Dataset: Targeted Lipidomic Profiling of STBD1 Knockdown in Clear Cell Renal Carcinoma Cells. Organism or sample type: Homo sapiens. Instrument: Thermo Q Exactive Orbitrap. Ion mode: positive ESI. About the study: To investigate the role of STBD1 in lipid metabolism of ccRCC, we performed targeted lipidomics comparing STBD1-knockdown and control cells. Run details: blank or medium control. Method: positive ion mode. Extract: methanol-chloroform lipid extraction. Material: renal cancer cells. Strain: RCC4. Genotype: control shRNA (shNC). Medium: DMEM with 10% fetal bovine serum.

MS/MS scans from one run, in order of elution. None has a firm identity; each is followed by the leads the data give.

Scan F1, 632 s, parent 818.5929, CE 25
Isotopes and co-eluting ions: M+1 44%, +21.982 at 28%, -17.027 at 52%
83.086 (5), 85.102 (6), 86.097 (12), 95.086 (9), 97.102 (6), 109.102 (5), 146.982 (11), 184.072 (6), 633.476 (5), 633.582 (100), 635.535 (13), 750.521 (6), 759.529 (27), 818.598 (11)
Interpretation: Composition C44H85NO10P+; not identified further. This scan alone may not settle the call.

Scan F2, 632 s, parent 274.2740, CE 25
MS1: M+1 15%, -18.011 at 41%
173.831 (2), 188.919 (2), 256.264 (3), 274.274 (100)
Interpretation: Composition C16H36NO2+; not identified further.

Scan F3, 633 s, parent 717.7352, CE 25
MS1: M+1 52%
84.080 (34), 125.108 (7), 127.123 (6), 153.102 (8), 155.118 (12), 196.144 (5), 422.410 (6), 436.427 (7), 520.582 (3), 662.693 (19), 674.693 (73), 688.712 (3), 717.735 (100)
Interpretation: By mass alone: 127.123 C7H15N2+, 125.108 C7H13N2+. No confident formula. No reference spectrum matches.
